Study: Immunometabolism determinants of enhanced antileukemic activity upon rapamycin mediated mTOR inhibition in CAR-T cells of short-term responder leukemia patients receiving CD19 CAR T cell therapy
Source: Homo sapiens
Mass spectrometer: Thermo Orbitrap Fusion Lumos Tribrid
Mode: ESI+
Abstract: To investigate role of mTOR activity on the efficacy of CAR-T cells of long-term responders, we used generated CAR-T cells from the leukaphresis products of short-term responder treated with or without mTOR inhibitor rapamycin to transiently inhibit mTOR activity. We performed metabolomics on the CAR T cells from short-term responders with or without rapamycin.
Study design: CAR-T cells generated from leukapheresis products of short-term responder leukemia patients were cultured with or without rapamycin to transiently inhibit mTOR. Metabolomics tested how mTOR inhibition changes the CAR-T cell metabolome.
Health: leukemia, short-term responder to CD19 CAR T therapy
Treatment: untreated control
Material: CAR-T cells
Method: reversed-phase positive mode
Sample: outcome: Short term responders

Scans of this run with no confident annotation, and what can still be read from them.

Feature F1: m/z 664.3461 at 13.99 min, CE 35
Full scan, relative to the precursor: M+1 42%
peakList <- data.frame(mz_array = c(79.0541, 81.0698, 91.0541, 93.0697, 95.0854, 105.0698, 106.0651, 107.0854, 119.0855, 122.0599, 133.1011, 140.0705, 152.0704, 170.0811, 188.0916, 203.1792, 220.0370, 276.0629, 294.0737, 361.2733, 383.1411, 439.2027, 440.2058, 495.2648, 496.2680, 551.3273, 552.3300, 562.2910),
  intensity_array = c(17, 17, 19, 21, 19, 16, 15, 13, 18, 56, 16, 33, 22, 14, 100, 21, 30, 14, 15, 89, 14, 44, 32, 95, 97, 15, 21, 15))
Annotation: C31H55NO12P+; most likely C31H54NO12P as [M+H]+. No structure assigned. A better scan would help confirm this. (p = 0.84).
Candidates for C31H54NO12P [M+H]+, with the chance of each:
- CCCCCC=CCC=CCC=CCC=CCCCC(=O)OC(CO)COP(=O)(O)OCCNCC1(O)OCC(O)C(O)C1O (in silico) 12%
- CCCCCC=CCC=CCC=CCC=CCCCC(=O)OCC(O)COP(=O)(O)OCCNCC1(O)OCC(O)C(O)C1O (in silico) 5%
- something else 83%
Assigned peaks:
- 79.0541 = C6H7+
- 81.0698 = C6H9+
- 91.0541 = C7H7+
- 93.0697 = C7H9+
- 95.0854 = C7H11+
- 105.0698 = C8H9+
- 106.0651 = C7H8N+
- 107.0854 = C8H11+
- 119.0855 = C9H11+
- 122.0599 = C7H8NO+
- 133.1011 = C10H13+
- 140.0705 = C7H10NO2+
- 152.0704 = C8H10NO2+
- 170.0811 = C8H12NO3+
- 188.0916 = C8H14NO4+
- 203.1792 = C15H23+
- 220.0370 = C7H11NO5P+
- 276.0629 = C10H15NO6P+
- 294.0737 = C10H17NO7P+
- 361.2733 = C23H37O3+
- 496.2680 = C29H38NO6+
- 562.2910 = C30H45NO7P+

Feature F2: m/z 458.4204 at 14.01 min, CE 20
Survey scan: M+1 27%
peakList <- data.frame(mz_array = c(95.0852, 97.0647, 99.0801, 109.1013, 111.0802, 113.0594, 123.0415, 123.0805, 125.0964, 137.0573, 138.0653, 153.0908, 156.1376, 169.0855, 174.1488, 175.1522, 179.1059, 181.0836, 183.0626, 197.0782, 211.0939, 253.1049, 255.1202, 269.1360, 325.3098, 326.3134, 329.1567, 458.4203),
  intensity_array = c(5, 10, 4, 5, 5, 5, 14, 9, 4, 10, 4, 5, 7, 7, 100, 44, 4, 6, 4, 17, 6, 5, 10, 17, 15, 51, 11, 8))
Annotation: Tentative composition C27H56NO4+. Some main peaks are unassigned, so the spectrum may be mixed.

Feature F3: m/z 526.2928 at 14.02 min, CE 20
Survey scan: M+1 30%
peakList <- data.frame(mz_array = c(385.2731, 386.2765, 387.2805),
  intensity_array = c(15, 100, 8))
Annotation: Tentative composition C27H45NO7P+.

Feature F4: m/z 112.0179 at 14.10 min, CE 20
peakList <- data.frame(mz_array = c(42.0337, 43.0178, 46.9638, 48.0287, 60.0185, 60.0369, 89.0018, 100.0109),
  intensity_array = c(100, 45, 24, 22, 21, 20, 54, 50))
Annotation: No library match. No confident formula.

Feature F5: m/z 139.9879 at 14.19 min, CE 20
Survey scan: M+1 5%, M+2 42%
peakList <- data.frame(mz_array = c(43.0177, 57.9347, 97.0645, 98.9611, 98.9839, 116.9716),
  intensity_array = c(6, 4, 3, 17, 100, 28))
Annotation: Likely inorganic or metal-containing ion. (p = 0.80)

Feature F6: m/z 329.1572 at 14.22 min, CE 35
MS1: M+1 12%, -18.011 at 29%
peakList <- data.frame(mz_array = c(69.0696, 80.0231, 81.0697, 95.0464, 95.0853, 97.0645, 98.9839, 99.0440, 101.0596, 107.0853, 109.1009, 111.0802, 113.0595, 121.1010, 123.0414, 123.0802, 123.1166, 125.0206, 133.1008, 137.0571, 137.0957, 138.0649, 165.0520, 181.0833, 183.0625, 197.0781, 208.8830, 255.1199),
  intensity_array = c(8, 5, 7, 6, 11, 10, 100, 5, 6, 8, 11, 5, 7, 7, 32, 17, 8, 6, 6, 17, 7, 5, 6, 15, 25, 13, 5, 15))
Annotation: C14H26NaO7+; most likely C14H26O7 as [M+Na]+. No structure assigned. A better scan would help confirm this. (p = 0.76).
Assigned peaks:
- 69.0696 = C5H9+
- 81.0697 = C6H9+
- 95.0464 = C4H8NaO+
- 95.0853 = C7H11+
- 97.0645 = C6H9O+
- 99.0440 = C5H7O2+
- 101.0596 = C5H9O2+
- 107.0853 = C8H11+
- 109.1009 = C8H13+
- 111.0802 = C7H11O+
- 113.0595 = C6H9O2+
- 121.1010 = C9H13+
- 123.0414 = C5H8NaO2+
- 123.0802 = C8H11O+
- 123.1166 = C9H15+
- 125.0206 = C4H6NaO3+
- 133.1008 = C10H13+
- 137.0571 = C6H10NaO2+
- 137.0957 = C9H13O+
- 165.0520 = C7H10NaO3+
- 181.0833 = C8H14NaO3+
- 183.0625 = C7H12NaO4+
- 197.0781 = C8H14NaO4+
- 255.1199 = C11H20NaO5+ (C3H6O2 lost)

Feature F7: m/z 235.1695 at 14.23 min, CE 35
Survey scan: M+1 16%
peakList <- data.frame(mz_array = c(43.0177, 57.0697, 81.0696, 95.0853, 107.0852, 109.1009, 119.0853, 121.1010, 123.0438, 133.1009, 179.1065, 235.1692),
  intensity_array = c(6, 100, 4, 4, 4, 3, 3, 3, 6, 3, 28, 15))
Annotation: [M+H]+ of C15H22O2; best candidate, uncertain: 3,5-Ditert-butyl-4-hydroxybenzaldehyde, CC(C)(C)c1cc(C=O)cc(C(C)(C)C)c1O. (p = 0.52).
Candidates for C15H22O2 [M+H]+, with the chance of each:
- 3,5-Ditert-butyl-4-hydroxybenzaldehyde, CC(C)(C)c1cc(C=O)cc(C(C)(C)C)c1O 52%
- 3,5-Di-tert-butylsalicylaldehyde, CC(C)(C)c1cc(C=O)c(O)c(C(C)(C)C)c1 12%
- something else 36%
Assigned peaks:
- 43.0177 = C2H3O+
- 57.0697 = C4H9+
- 95.0853 = C7H11+
- 123.0438 = C7H7O2+
- 179.1065 = C11H15O2+ (C4H8 lost)
- 235.1692 = C15H23O2+ precursor

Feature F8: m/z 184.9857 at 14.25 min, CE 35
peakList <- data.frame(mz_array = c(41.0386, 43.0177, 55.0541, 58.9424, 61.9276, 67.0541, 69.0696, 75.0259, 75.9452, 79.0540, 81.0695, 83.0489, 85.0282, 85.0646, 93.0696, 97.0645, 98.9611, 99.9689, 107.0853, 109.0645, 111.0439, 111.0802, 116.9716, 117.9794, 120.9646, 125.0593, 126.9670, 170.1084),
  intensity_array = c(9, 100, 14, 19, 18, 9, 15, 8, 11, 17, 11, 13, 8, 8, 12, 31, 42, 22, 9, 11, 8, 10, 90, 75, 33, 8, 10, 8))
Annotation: Likely inorganic or metal-containing ion. (p = 0.80)

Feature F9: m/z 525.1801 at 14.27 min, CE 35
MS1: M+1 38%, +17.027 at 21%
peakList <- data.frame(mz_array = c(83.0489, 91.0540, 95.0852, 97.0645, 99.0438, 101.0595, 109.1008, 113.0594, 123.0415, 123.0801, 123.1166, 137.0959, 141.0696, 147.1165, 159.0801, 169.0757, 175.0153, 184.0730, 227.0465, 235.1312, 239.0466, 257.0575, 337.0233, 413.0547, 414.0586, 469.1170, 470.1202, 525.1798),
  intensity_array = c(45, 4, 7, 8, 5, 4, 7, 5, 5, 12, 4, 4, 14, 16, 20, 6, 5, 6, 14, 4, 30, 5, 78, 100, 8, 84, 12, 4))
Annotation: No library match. No confident formula. Mass differences fit C4H8 to 469.1170. Low-mass fragments fit 147.1165 C11H15+, 141.0696 C11H9+, 123.0801 C8H11O+, 109.1008 C8H13+, 99.0438 C5H7O2+, 97.0645 C6H9O+, 95.0852 C7H11+, 83.0489 C5H7O+.

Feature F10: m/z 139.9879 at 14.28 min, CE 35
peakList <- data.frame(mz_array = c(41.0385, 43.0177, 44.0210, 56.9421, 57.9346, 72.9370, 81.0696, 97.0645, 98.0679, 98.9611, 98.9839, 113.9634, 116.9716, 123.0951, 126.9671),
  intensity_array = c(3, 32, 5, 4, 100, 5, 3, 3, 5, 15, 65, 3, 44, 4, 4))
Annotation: Likely inorganic or metal-containing ion. A better scan would help confirm this. (p = 0.78)

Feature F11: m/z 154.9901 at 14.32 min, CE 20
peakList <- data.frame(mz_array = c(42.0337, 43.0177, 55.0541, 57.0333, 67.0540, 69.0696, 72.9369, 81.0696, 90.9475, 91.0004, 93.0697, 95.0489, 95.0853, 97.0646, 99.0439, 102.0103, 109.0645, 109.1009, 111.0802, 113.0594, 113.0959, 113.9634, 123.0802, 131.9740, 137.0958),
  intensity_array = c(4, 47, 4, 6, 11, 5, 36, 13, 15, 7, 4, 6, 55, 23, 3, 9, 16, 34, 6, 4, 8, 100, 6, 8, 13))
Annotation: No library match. No confident formula. Low-mass fragments fit 43.0177 C2H3O+.

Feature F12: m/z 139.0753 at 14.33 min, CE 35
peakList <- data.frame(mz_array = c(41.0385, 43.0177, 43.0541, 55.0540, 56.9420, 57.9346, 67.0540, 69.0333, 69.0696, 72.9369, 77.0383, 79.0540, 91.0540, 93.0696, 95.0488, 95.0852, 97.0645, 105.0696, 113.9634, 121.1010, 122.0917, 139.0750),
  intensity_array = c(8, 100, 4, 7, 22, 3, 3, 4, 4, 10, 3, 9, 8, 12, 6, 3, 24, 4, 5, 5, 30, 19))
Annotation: C8H11O2+; most likely C8H10O2 as [M+H]+. No structure assigned. (p = 0.90) The spectrum may be mixed.
Candidates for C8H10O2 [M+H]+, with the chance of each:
- 3-Acetyl-2,5-dimethylfuran, CC(=O)c1cc(C)oc1C 36%
- 2-Acetyl-3,5-dimethylfuran, CC(=O)c1oc(C)cc1C 4%
- 1-(4-methylfuran-2-yl)propan-2-one, CC(=O)Cc1cc(C)co1 3%
- something else 57%
Assigned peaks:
- 41.0385 = C3H5+ (C5H6O2 lost)
- 43.0177 = C2H3O+ (C6H8O lost)
- 43.0541 = C3H7+ (C5H4O2 lost)
- 55.0540 = C4H7+ (C4H4O2 lost)
- 69.0696 = C5H9+ (C3H2O2 lost)
- 79.0540 = C6H7+ (C2H4O2 lost)
- 91.0540 = C7H7+ (CH4O2 lost)
- 93.0696 = C7H9+ (CH2O2 lost)
- 95.0488 = C6H7O+ (C2H4O lost)
- 97.0645 = C6H9O+ (C2H2O lost)
- 139.0750 = C8H11O2+ precursor

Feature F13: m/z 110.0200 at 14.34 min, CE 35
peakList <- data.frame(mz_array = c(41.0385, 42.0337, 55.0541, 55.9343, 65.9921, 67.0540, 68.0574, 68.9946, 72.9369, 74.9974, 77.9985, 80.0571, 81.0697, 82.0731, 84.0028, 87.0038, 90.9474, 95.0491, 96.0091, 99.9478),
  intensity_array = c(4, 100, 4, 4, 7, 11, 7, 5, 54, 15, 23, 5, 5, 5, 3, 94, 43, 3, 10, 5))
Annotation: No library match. No confident formula. Low-mass fragments fit 42.0337 C2H4N+.

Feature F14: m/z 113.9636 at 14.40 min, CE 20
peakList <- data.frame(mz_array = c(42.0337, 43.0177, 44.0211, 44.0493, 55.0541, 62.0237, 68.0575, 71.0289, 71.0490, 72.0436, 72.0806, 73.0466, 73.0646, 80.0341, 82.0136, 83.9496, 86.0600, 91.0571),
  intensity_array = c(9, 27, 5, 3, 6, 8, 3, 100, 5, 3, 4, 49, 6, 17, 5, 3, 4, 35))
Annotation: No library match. No confident formula.

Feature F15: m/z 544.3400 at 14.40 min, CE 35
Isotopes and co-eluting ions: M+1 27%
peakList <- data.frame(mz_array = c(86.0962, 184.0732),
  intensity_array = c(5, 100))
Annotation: Tentatively the lipid LPC 20:4 (C28H50NO7P, [M+H]+). (p = 0.53).
Assigned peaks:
- 86.0962 = C5H12N+
- 184.0732 = C5H15NO4P+

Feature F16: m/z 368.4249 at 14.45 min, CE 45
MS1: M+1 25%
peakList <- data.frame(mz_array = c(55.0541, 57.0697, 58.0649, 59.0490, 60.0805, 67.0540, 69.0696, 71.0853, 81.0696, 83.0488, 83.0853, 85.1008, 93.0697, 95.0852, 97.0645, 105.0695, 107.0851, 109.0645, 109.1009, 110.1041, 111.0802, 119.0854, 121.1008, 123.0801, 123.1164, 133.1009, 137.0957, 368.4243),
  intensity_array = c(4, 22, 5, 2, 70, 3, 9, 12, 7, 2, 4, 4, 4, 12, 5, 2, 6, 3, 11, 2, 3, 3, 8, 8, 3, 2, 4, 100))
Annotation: Likely docosyl(trimethyl)azanium, CCCCCCCCCCCCCCCCCCCCCC[N+](C)(C)C or a close isomer (C25H54N, [M]+). Class: Organonitrogen compounds. (p = 0.72).
Candidates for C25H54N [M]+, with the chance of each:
- docosyl(trimethyl)azanium, CCCCCCCCCCCCCCCCCCCCCC[N+](C)(C)C 72%
- something else 28%
Assigned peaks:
- 55.0541 = C4H7+
- 57.0697 = C4H9+
- 58.0649 = C3H8N+
- 60.0805 = C3H10N+
- 69.0696 = C5H9+
- 71.0853 = C5H11+
- 83.0853 = C6H11+
- 85.1008 = C6H13+
- 368.4243 = C25H54N+ precursor

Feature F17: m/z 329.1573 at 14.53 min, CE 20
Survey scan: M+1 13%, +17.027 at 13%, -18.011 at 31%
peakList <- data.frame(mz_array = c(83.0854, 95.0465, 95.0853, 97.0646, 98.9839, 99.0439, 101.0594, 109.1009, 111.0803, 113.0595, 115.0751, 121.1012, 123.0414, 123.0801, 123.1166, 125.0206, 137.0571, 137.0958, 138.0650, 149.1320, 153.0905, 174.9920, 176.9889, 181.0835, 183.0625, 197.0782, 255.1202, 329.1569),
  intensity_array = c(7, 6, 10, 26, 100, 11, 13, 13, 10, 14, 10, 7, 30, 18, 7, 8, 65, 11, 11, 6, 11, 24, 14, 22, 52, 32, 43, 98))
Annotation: C14H26NaO7+; most likely C14H26O7 as [M+Na]+. No structure assigned. A better scan would help confirm this. (p = 0.76).
Assigned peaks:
- 83.0854 = C6H11+
- 95.0465 = C4H8NaO+
- 95.0853 = C7H11+
- 97.0646 = C6H9O+
- 99.0439 = C5H7O2+
- 101.0594 = C5H9O2+
- 109.1009 = C8H13+
- 111.0803 = C7H11O+
- 113.0595 = C6H9O2+
- 115.0751 = C6H11O2+
- 121.1012 = C9H13+
- 123.0414 = C5H8NaO2+
- 123.0801 = C8H11O+
- 123.1166 = C9H15+
- 125.0206 = C4H6NaO3+
- 137.0571 = C6H10NaO2+
- 137.0958 = C9H13O+
- 149.1320 = C11H17+
- 153.0905 = C9H13O2+
- 181.0835 = C8H14NaO3+
- 183.0625 = C7H12NaO4+
- 197.0782 = C8H14NaO4+
- 255.1202 = C11H20NaO5+ (C3H6O2 lost)
- 329.1569 = C14H26NaO7+ precursor

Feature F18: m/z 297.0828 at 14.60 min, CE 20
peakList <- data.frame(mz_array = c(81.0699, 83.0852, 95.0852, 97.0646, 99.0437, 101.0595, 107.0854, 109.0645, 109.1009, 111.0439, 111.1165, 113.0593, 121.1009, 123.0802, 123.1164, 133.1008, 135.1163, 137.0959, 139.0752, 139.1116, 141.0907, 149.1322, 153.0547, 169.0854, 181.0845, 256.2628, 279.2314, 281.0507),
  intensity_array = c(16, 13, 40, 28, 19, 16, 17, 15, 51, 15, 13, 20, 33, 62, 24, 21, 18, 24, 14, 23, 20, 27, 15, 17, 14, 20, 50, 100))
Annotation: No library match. No confident formula. Low-mass fragments fit 141.0907 C8H13O2+, 139.0752 C8H11O2+, 133.1008 C10H13+, 123.0802 C8H11O+, 113.0593 C6H9O2+, 111.0439 C6H7O2+, 109.0645 C7H9O+, 107.0854 C8H11+, 101.0595 C5H9O2+, 99.0437 C5H7O2+, 97.0646 C6H9O+, 95.0852 C7H11+, 83.0852 C6H11+, 81.0699 C6H9+.

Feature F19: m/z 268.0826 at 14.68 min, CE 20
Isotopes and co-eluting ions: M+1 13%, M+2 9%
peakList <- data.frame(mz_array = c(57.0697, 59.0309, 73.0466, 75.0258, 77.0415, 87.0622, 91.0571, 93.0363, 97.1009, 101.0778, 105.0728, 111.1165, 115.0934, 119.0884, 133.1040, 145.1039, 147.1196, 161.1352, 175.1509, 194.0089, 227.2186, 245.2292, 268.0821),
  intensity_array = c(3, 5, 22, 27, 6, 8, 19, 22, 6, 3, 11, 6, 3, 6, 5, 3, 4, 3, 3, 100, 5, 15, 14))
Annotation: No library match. Ranked ion formulas (unconfirmed): C13H18NOS2+ 0.74. If right, neutral C13H17NOS2, [M+H]+. If C13H18NOS2+: assigned ions: 194.0089 C9H8NS2+, 111.1165 C8H15+, 105.0728 C5H13S+, 97.1009 C7H13+, 93.0363 C3H9OS+, 91.0571 C4H11S+, 77.0415 C3H9S+, 75.0258 C3H7S+.
